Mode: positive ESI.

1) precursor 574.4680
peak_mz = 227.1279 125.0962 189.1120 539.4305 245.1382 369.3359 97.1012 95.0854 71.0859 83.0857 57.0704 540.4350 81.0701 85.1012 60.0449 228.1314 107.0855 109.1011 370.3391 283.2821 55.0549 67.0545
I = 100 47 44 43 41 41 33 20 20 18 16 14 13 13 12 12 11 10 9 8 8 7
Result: Tentative composition C32H64NO7+. tR 5.9 min.
Annotated peaks: 55.0549 C4H7+; 57.0704 C4H9+; 67.0545 C5H7+; 71.0859 C5H11+; 81.0701 C6H9+; 83.0857 C6H11+; 85.1012 C6H13+; 95.0854 C7H11+; 97.1012 C7H13+; 107.0855 C8H11+; 109.1011 C8H13+; 125.0962 C8H13O+; 189.1120 C9H17O4+; 227.1279 C12H19O4+; 245.1382 C12H21O5+; 369.3359 C23H45O3+; 539.4305 C32H59O6+

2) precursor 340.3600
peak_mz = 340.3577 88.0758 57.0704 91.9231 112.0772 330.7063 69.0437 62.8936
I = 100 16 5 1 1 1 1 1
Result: [M+H]+ of C22H45NO; a weak lead is Docosanamide, CCCCCCCCCCCCCCCCCCCCCC(N)=O or something close to it. A better scan would help confirm this. Estimated probability 0.53. tR 5.9 min.
Possible structures for C22H45NO [M+H]+ (probability): Docosanamide, CCCCCCCCCCCCCCCCCCCCCC(N)=O 0.53; not listed 0.47
Annotated peaks: 57.0704 C4H9+; 88.0758 C4H10NO+; 340.3577 precursor

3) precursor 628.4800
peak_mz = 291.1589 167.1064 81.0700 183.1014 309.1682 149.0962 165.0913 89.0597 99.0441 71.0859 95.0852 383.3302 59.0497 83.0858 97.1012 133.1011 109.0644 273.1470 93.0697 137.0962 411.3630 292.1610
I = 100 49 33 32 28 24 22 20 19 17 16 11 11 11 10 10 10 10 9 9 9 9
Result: Tentative composition C35H66NO8+. Estimated probability 0.64. tR 5.9 min.
Annotated peaks: 59.0497 C3H7O+; 71.0859 C5H11+; 81.0700 C6H9+; 83.0858 C6H11+; 93.0697 C7H9+; 95.0852 C7H11+; 97.1012 C7H13+; 99.0441 C5H7O2+; 109.0644 C7H9O+; 133.1011 C10H13+; 137.0962 C9H13O+; 149.0962 C10H13O+; 165.0913 C10H13O2+; 167.1064 C10H15O2+; 183.1014 C10H15O3+; 273.1470 C17H21O3+; 291.1589 C17H23O4+; 309.1682 C17H25O5+

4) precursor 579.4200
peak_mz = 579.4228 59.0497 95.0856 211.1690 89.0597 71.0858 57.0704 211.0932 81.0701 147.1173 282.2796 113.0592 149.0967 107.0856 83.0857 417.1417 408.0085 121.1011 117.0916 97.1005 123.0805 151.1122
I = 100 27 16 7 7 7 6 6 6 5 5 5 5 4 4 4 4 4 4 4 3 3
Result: By mass alone: 151.1122 C10H15O+, 149.0967 C10H13O+, 147.1173 C11H15+, 121.1011 C9H13+, 117.0916 C6H13O2+, 107.0856 C8H11+, 97.1005 C7H13+, 95.0856 C7H11+, 89.0597 C4H9O2+, 83.0857 C6H11+, 81.0701 C6H9+, 71.0858 C5H11+, 59.0497 C3H7O+, 57.0704 C4H9+. Often a marker: 89.0597 (polyethylene glycol unit); isomers are possible. Candidate ion formulas, none certain: C41H55O2+ (score 0.40, explains 82%). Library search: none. tR 5.9 min.

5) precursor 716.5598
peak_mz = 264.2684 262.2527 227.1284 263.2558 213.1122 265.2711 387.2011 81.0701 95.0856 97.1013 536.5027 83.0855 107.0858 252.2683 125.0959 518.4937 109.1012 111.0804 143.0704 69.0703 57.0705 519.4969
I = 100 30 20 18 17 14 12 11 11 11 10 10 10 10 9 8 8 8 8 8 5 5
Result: By mass alone: 109.1012 C8H13+, 107.0858 C8H11+, 97.1013 C7H13+, 95.0856 C7H11+, 83.0855 C6H11+, 81.0701 C6H9+, 69.0703 C5H9+. Formula: undetermined. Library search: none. tR 5.9 min.

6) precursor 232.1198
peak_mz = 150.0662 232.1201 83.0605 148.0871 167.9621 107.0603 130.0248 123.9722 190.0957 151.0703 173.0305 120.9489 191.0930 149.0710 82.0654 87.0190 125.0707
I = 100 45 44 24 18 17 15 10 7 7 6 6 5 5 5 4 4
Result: Likely formula C11H13N5O ([M+H]+, ion C11H14N5O+). Estimated probability 0.84. tR 5.9 min.
Annotated peaks: 82.0654 C5H8N+; 83.0605 C4H7N2+; 107.0603 C6H7N2+; 148.0871 C8H10N3+; 149.0710 C8H9N2O+; 150.0662 C7H8N3O+; 191.0930 C9H11N4O+; 232.1201 precursor

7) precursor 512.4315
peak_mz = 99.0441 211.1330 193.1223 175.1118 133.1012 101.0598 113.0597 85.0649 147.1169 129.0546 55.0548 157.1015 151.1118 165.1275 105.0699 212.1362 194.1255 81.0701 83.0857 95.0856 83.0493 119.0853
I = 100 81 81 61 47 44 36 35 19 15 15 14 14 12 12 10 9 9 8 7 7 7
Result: Likely formula C30H54O5 ([M+NH4]+, ion C30H58NO5+). Estimated probability 0.77. tR 5.9 min.
Annotated peaks: 55.0548 C4H7+; 81.0701 C6H9+; 83.0493 C5H7O+; 83.0857 C6H11+; 85.0649 C5H9O+; 95.0856 C7H11+; 99.0441 C5H7O2+; 101.0598 C5H9O2+; 105.0699 C8H9+; 113.0597 C6H9O2+; 119.0853 C9H11+; 129.0546 C6H9O3+; 133.1012 C10H13+; 147.1169 C11H15+; 151.1118 C10H15O+; 157.1015 C12H13+; 165.1275 C11H17O+; 175.1118 C12H15O+; 193.1223 C12H17O2+; 211.1330 C12H19O3+

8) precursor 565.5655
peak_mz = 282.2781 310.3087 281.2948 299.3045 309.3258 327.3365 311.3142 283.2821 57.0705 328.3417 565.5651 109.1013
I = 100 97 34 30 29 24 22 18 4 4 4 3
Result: Likely N-[2-(hexadecanoylamino)ethyl]octadecanamide, CCCCCCCCCCCCCCCCCC(=O)NCCNC(=O)CCCCCCCCCCCCCCC or a close isomer (C36H72N2O2, [M+H]+). Estimated probability 0.73. tR 5.9 min.
Possible structures for C36H72N2O2 [M+H]+ (probability): N-[2-(hexadecanoylamino)ethyl]octadecanamide, CCCCCCCCCCCCCCCCCC(=O)NCCNC(=O)CCCCCCCCCCCCCCC 0.73; not listed 0.27
Annotated peaks: 57.0705 C4H9+; 281.2948 C18H37N2+; 282.2781 C18H36NO+; 299.3045 C18H39N2O+; 309.3258 C20H41N2+; 310.3087 C20H40NO+; 327.3365 C20H43N2O+; 565.5651 precursor

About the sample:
Source: Homo sapiens
Acquired on: Q Exactive
Extract: ethanol-water (9:1)
Method: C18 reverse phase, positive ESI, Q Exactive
Material: feces
Time: day 1
Keywords: SEED, untargeted metabolomics, fecal
